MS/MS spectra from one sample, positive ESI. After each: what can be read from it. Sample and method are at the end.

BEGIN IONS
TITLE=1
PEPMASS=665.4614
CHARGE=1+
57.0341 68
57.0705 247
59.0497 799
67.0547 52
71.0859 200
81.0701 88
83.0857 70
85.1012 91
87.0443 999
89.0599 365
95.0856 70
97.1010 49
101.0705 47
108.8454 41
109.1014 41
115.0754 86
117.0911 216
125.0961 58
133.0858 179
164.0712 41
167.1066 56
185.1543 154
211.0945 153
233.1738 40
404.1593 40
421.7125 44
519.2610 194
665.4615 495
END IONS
Ion formula probably C36H66NaO9+. Observed at 5.6 min.

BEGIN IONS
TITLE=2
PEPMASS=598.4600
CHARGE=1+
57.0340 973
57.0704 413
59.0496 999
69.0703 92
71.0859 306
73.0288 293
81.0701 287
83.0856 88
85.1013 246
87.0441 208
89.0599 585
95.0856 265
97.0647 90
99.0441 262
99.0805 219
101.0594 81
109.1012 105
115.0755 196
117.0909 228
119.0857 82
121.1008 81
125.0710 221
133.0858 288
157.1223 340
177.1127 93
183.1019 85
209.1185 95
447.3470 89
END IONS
By mass alone: 89.0599 C4H9O2+, 71.0859 C5H11+, 59.0496 C3H7O+, 57.0704 C4H9+, 57.0340 C3H5O+. Possible markers: 89.0599 (polyethylene glycol unit). Observed at 5.6 min.

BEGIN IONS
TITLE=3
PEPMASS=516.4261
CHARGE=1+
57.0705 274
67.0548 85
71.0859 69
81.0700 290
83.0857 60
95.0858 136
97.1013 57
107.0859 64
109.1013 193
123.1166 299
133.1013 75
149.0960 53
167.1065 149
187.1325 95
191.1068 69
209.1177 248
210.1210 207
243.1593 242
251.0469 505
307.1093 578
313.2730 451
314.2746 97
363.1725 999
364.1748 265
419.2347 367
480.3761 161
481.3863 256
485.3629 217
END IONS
Composition C29H58NO6+; not identified further. Observed at 5.6 min.

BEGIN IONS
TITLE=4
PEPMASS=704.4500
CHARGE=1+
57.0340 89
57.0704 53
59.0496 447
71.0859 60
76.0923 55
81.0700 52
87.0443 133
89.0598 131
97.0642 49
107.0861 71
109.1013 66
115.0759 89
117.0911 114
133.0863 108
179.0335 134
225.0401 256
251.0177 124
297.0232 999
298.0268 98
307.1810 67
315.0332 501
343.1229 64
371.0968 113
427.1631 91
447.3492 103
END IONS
By mass alone: 133.0863 C6H13O3+, 115.0759 C6H11O2+, 89.0598 C4H9O2+, 87.0443 C4H7O2+, 59.0496 C3H7O+. Tentative formulas, best first: C36H67NO10P+ (100% of fragment height). Observed at 5.7 min.

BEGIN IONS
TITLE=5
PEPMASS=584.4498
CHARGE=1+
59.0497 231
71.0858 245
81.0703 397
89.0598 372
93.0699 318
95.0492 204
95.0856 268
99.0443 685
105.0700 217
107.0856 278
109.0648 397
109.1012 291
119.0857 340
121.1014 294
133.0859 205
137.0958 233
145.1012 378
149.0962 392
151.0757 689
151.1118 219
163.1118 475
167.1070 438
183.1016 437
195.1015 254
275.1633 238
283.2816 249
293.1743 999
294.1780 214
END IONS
Ion formula probably C33H62NO7+. Observed at 5.7 min.

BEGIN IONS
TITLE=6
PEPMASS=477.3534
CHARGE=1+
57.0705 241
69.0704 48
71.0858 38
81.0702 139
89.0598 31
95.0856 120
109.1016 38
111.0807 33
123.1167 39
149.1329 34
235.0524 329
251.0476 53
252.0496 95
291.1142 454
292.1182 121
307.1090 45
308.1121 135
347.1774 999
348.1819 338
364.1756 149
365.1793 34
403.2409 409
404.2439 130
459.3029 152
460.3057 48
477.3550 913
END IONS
Ion formula probably C27H50NaO5+. This scan alone may not settle the call. Much of the strong signal is not assigned to this ion. Observed at 5.7 min.

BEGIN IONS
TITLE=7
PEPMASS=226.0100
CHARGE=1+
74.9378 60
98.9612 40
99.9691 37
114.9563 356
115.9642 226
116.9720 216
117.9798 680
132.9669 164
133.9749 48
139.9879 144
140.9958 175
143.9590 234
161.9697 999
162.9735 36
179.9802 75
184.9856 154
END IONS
Reads as inorganic or metal-containing ion. Observed at 5.7 min.

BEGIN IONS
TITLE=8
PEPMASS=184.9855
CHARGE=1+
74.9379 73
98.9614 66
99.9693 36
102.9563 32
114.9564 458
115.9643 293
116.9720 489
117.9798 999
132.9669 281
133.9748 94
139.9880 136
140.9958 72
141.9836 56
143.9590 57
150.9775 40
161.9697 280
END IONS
Reads as inorganic or metal-containing ion. Observed at 5.8 min.

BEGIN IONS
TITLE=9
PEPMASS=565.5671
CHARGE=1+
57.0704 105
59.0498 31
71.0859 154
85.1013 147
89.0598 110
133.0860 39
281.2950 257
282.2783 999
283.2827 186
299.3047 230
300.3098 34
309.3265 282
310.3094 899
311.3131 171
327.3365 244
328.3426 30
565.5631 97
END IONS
Likely N-[2-(hexadecanoylamino)ethyl]octadecanamide, CCCCCCCCCCCCCCCCCC(=O)NCCNC(=O)CCCCCCCCCCCCCCC or a close isomer (C36H72N2O2, [M+H]+). Observed at 5.8 min.
Ranked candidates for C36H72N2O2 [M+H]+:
- N-[2-(hexadecanoylamino)ethyl]octadecanamide, CCCCCCCCCCCCCCCCCC(=O)NCCNC(=O)CCCCCCCCCCCCCCC: 0.72
- something else: 0.28

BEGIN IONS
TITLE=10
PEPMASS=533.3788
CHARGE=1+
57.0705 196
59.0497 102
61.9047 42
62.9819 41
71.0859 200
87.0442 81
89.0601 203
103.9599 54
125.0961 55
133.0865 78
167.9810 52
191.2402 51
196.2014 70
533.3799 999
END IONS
Likely formula C30H54O6 ([M+Na]+, ion C30H54NaO6+). Another ion of the same compound would help confirm this. Observed at 5.8 min.

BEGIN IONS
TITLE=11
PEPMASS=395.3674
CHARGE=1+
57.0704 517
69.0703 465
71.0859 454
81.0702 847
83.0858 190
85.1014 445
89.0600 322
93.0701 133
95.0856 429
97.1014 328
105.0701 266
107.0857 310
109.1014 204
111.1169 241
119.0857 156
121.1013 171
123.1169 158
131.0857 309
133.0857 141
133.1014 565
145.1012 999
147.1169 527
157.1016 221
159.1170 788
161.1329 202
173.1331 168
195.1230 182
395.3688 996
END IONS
Likely formula C29H50O2 ([M+H-2H2O]+, ion C29H47+). Observed at 5.8 min.

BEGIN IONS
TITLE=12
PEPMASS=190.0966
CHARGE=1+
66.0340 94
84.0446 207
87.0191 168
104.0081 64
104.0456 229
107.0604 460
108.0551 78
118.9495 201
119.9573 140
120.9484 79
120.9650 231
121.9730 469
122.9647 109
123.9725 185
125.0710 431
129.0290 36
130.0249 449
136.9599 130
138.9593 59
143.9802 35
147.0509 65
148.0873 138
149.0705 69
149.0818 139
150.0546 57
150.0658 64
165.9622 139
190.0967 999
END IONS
Mass differences fit C2H2O to 148.0873. Likely formula C10H11N3O ([M+H]+, ion C10H12N3O+). Much of the strong signal is not assigned to this ion. Observed at 5.8 min.

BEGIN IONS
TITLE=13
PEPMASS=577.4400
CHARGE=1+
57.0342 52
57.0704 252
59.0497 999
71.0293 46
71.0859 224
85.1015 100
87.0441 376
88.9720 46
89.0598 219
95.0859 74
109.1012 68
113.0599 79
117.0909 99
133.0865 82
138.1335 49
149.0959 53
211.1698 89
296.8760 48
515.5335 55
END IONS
Ion formula probably C33H62NaO6+. Another ion of the same compound would help confirm this. Observed at 5.8 min.

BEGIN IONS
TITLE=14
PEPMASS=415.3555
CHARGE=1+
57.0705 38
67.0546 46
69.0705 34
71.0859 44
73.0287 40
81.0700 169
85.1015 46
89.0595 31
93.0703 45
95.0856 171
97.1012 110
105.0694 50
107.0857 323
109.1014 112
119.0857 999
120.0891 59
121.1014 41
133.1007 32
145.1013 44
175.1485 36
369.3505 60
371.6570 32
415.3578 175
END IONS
Likely formula C28H46O2 ([M+H]+, ion C28H47O2+). Observed at 5.8 min.
Ranked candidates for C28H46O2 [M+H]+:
- 7-Ketocampesterol, CC(C)C(C)CCC(C)C1CCC2C3C(=O)C=C4CC(O)CCC4(C)C3CCC12C: 0.14
- CCC(CCCC1CCC2C3C(=O)C=C4CC(O)CCC4(C)C3CCC12C)C(C)C: 0.09
- CC(CCCC(C)(C)C)C1CCC2C3C(=O)C=C4CC(O)CCC4(C)C3CCC12C: 0.05
- CC(C)C(C)CCC(C)C1CCC2C3C(=O)C(=O)C4CCCCC4(C)C3CCC12C: 0.03
- something else: 0.69

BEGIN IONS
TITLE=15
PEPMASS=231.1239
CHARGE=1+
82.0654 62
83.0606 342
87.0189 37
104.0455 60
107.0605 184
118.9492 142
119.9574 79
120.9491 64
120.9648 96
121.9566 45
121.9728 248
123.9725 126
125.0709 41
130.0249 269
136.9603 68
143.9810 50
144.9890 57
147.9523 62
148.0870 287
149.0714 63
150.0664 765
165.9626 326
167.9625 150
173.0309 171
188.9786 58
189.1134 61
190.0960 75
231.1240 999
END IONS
Composition C12H15N4O+; not identified further. This scan alone may not settle the call. Observed at 5.9 min.

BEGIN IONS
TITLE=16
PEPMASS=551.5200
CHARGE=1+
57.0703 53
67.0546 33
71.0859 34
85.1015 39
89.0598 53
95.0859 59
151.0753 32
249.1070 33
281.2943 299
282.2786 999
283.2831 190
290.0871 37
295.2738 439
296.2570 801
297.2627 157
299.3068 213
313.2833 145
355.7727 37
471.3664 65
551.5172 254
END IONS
By mass alone: 95.0859 C7H11+, 89.0598 C4H9O2+, 57.0703 C4H9+. Observed at 5.9 min.

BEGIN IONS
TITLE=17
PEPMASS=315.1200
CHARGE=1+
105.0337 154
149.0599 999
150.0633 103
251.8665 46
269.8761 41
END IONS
No annotation. Observed at 6.0 min.

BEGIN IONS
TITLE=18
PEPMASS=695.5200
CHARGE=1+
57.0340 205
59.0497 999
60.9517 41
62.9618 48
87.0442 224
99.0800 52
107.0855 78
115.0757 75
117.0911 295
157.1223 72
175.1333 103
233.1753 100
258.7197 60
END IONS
By mass alone: 107.0855 C8H11+, 87.0442 C4H7O2+, 59.0497 C3H7O+, 57.0340 C3H5O+. Tentative formulas, best first: C37H76O9P+ (86% of fragment height); C39H71N2O8+ (86% of fragment height). Observed at 6.0 min.

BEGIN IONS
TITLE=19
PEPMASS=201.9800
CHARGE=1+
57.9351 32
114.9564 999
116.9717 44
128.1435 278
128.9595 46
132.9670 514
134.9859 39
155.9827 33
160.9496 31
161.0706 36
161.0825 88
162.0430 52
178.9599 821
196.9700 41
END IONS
Reads as inorganic or metal-containing ion. Observed at 6.0 min.

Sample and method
Sample origin: Homo sapiens
Mass spectrometer: Q Exactive
Extract: ethanol-water (9:1)
Method: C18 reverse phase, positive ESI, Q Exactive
Time: day 2
Tags: SEED, untargeted metabolomics, fecal
